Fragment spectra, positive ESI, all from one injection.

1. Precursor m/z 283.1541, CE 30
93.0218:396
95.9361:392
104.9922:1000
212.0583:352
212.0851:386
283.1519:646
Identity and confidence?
Tentative composition C15H23O5+. This ion alone may not settle the call. Some main peaks are unassigned, so the spectrum may be mixed. The spectrum may be mixed. RT 1783 s.

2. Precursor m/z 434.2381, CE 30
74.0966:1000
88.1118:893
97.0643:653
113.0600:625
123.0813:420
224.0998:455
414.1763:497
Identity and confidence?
Tentative composition C20H36NO9+. This scan alone may not settle the call. Confidence 0.77. The spectrum may be mixed. RT 1783 s.
Fragment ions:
74.0966 = C4H12N+
88.1118 = C5H14N+
97.0643 = C6H9O+
113.0600 = C6H9O2+

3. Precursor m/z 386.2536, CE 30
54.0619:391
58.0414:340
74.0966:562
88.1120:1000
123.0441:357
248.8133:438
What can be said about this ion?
Tentative composition C20H36NO6+. Confidence 0.66. The spectrum may be mixed. RT 1783 s.
Fragment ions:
74.0966 = C4H12N+
88.1120 = C5H14N+
123.0441 = C7H7O2+

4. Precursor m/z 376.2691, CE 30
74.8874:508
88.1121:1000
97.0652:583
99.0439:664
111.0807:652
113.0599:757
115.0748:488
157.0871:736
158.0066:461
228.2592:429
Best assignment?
Tentative composition C19H38NO6+. Confidence 0.68. The spectrum may be mixed. RT 1784 s.
Fragment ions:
88.1121 = C5H14N+
97.0652 = C6H9O+
99.0439 = C5H7O2+
111.0807 = C7H11O+
113.0599 = C6H9O2+
115.0748 = C6H11O2+

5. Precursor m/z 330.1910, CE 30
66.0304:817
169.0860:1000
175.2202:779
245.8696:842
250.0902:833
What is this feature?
Tentative composition C16H28NO6+. Some main peaks are unassigned, so the spectrum may be mixed. The spectrum may be mixed. RT 1784 s.

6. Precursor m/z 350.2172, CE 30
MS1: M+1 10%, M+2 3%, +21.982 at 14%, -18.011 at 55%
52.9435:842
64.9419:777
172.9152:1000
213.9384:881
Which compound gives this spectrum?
Composition C16H32NO7+; not identified further. This scan alone may not settle the call. Some main peaks are unassigned, so the spectrum may be mixed. RT 1785 s.

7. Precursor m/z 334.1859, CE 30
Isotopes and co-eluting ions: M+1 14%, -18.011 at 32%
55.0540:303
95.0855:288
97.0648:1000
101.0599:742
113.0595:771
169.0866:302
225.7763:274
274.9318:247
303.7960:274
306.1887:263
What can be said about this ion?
C15H28NO7+; most likely C15H24O7 as [M+NH4]+. No structure assigned. This scan alone may not settle the call. Confidence 0.75. RT 1785 s.
Fragment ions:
55.0540 = C4H7+
95.0855 = C7H11+
97.0648 = C6H9O+
101.0599 = C5H9O2+
113.0595 = C6H9O2+

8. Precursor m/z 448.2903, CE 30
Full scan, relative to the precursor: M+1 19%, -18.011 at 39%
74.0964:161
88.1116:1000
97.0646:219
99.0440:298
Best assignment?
Tentative composition C22H42NO8+. This scan alone may not settle the call. Confidence 0.71. RT 1785 s.
Fragment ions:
74.0964 = C4H12N+
88.1116 = C5H14N+
97.0646 = C6H9O+
99.0440 = C5H7O2+

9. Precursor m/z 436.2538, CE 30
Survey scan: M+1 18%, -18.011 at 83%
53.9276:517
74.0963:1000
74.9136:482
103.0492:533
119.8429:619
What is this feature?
Tentative composition C20H38NO9+. This ion alone may not settle the call. Some main peaks are unassigned, so the spectrum may be mixed. RT 1785 s.

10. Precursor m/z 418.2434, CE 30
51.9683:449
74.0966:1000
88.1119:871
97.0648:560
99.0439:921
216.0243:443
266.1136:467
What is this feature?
Tentative composition C20H36NO8+. This scan alone may not settle the call. Confidence 0.83. The spectrum may be mixed. RT 1785 s.
Fragment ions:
74.0966 = C4H12N+
88.1119 = C5H14N+
97.0648 = C6H9O+
99.0439 = C5H7O2+

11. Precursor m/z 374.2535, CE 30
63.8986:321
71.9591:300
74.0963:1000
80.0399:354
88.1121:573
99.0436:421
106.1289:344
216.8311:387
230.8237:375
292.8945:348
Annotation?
Tentative composition C19H36NO6+. Some main peaks are unassigned, so the spectrum may be mixed. The spectrum may be mixed. RT 1785 s.

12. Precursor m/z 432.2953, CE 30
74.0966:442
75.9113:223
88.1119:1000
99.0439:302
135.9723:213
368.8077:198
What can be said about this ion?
Tentative composition C22H42NO7+. Confidence 0.62. The spectrum may be mixed. RT 1785 s.
Fragment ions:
74.0966 = C4H12N+
88.1119 = C5H14N+
99.0439 = C5H7O2+

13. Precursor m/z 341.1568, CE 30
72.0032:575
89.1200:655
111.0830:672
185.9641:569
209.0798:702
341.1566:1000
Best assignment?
Tentative composition C15H26NaO7+. This ion alone may not settle the call. Some main peaks are unassigned, so the spectrum may be mixed. The spectrum may be mixed. RT 1785 s.

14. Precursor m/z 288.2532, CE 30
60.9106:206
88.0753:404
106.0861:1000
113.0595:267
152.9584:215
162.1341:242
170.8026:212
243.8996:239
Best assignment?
Tentatively Lauryl diethanolamide, CCCCCCCCCCCC(=O)N(CCO)CCO or a related isomer (C16H33NO3, [M+H]+). Confidence 0.61. The spectrum may be mixed. RT 1785 s.
Fragment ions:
88.0753 = C4H10NO+
106.0861 = C4H12NO2+
113.0595 = C6H9O2+
Chance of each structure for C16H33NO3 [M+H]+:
Lauryl diethanolamide, CCCCCCCCCCCC(=O)N(CCO)CCO 61%
something else 39%

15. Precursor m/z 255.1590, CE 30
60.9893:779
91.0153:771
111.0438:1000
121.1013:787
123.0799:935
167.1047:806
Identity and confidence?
Tentative composition C14H23O4+. This scan alone may not settle the call. Confidence 0.89. The spectrum may be mixed. RT 1785 s.
Fragment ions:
111.0438 = C6H7O2+
121.1013 = C9H13+
123.0799 = C8H11O+

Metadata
Organism or sample type: Caenorhabditis elegans
Acquired on: Thermo Orbitrap ID-X Tribrid
Study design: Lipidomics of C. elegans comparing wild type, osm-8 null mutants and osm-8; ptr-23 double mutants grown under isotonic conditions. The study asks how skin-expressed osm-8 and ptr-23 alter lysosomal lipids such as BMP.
Material: whole worms (day 1 adults)
Genotype: wild type
Method: positive mode lipidomics, C18
Medium: NGM plates with OP50, 51 mM NaCl
Time: day 1 adult
Data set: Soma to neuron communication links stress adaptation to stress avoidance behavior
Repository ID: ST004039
